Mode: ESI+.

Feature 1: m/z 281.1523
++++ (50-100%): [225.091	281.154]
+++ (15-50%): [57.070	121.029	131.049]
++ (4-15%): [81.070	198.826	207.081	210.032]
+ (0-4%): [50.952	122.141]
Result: Ion formula probably C19H21O2+. Eluted at 371 s.
Peaks:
281.154 precursor
225.091 C15H13O2+ (loss of C4H8)
207.081 C15H11O+ (loss of C4H10O)
131.049 C9H7O+
121.029 C7H5O2+
81.070 C6H9+
57.070 C4H9+

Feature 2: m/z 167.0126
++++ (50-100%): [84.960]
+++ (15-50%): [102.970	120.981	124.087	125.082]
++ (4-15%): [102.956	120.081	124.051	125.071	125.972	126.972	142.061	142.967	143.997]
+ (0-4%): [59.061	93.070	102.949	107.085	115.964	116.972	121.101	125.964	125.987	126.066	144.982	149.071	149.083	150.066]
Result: Reads as inorganic or metal-containing ion. A better scan would help confirm this. Eluted at 472 s.

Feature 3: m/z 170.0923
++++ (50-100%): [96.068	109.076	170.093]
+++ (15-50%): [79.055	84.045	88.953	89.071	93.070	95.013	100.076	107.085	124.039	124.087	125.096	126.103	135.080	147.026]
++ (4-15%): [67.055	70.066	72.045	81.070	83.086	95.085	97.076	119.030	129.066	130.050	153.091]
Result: C7H12N3O2+; most likely C7H11N3O2 as [M+H]+. No structure assigned. Eluted at 415 s.
Structure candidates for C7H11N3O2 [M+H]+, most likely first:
1-Methyl-L-histidine, Cn1cnc(CC(N)C(=O)O)c1 0.26
Ipronidazole, CC(C)c1ncc([N+](=O)[O-])n1C 0.16
3-methylhistidine, Cn1cncc1CC(N)C(=O)O 0.14
other 0.44
Peaks:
170.093 precursor
129.066 C5H9N2O2+ (loss of C2H3N)
126.103 C6H12N3+ (loss of CO2)
124.087 C6H10N3+ (loss of CH2O2)
124.039 C6H6NO2+ (loss of CH6N2)
109.076 C6H9N2+ (loss of CH3NO2)
100.076 C5H10NO+ (loss of C2H2N2O)
97.076 C5H9N2+ (loss of C2H3NO2)
95.013 C5H3O2+ (loss of C2H9N3)
89.071 C3H9N2O+ (loss of C4H3NO)
84.045 C4H6NO+ (loss of C3H6N2O)
83.086 C6H11+ (loss of CHN3O2)
81.070 C6H9+ (loss of CH3N3O2)
79.055 C6H7+ (loss of CH5N3O2)
72.045 C3H6NO+ (loss of C4H6N2O)
70.066 C4H8N+
67.055 C5H7+

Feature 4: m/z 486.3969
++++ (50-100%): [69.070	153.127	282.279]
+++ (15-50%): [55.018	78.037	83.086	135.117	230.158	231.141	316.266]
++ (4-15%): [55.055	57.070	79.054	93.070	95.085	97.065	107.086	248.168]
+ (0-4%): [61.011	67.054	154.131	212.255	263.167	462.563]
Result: Ion formula probably C28H56NO3S+. Eluted at 537 s.
Peaks:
316.266 C18H38NOS+
282.279 C18H36NO+
248.168 C12H26NO2S+
231.141 C12H23O2S+
230.158 C12H24NOS+
153.127 C10H17O+
135.117 C10H15+
107.086 C8H11+
97.065 C6H9O+
95.085 C7H11+
93.070 C7H9+
83.086 C6H11+
79.054 C6H7+
78.037 C2H8NS+
69.070 C5H9+
57.070 C4H9+
55.055 C4H7+
55.018 C3H3O+

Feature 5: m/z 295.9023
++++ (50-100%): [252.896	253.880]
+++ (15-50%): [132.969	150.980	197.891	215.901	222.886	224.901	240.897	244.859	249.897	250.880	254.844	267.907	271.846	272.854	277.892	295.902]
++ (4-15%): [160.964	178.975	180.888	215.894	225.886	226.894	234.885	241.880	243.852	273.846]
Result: Reads as inorganic or metal-containing ion. Eluted at 736 s.

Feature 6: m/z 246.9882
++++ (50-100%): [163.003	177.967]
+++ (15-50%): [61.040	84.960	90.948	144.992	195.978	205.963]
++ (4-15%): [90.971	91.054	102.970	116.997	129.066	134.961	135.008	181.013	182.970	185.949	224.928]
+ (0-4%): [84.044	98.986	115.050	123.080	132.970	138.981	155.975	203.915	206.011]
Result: Reads as inorganic or metal-containing ion. Eluted at 746 s.

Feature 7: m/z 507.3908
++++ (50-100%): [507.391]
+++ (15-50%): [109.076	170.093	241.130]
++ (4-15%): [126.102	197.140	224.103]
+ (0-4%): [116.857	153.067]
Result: [M+H]+ of C28H50N4O4; probably CCCCCCCCCCCCCCCCCC(=O)NCCC(=O)NC(Cc1cncn1C)C(=O)O or a near isomer. Class: Carboxylic acids and derivatives. Eluted at 384 s.
Structure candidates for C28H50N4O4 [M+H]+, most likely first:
CCCCCCCCCCCCCCCCCC(=O)NCCC(=O)NC(Cc1cncn1C)C(=O)O 0.76
other 0.24
Peaks:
507.391 precursor
241.130 C10H17N4O3+
224.103 C10H14N3O3+
197.140 C9H17N4O+
170.093 C7H12N3O2+
153.067 C7H9N2O2+
126.102 C6H12N3+
109.076 C6H9N2+

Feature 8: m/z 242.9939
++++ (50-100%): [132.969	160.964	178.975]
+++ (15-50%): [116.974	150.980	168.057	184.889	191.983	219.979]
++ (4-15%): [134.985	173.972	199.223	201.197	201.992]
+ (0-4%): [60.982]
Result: Reads as inorganic or metal-containing ion. Eluted at 551 s.

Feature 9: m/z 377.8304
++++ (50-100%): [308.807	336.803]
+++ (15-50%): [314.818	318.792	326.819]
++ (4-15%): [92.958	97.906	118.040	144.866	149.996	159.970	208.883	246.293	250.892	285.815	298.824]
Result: Reads as inorganic or metal-containing ion. Eluted at 732 s.

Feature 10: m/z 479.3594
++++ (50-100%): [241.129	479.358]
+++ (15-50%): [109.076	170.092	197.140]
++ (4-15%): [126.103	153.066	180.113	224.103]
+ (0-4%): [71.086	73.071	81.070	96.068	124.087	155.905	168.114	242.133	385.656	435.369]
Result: [M+H]+ of C26H46N4O4; probably CCCCCCCCCCCCCCCC(=O)NCCC(=O)NC(Cc1cncn1C)C(=O)O or a near isomer. Class: Carboxylic acids and derivatives. Eluted at 351 s.
Structure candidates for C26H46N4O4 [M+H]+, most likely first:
CCCCCCCCCCCCCCCC(=O)NCCC(=O)NC(Cc1cncn1C)C(=O)O 0.76
other 0.24
Peaks:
479.358 precursor
435.369 C25H47N4O2+ (loss of CO2)
241.129 C10H17N4O3+
224.103 C10H14N3O3+
197.140 C9H17N4O+
180.113 C9H14N3O+
170.092 C7H12N3O2+
168.114 C8H14N3O+
153.066 C7H9N2O2+
126.103 C6H12N3+
124.087 C6H10N3+
109.076 C6H9N2+

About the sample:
Source: Homo sapiens
Mass spectrometer: Q Exactive
Method: C18 RP-UHPLC, positive mode, Q Exactive
Material: urine
Data set: IIN - Seed Urine Data
Keywords: Urine, Diabetes, Human
Repository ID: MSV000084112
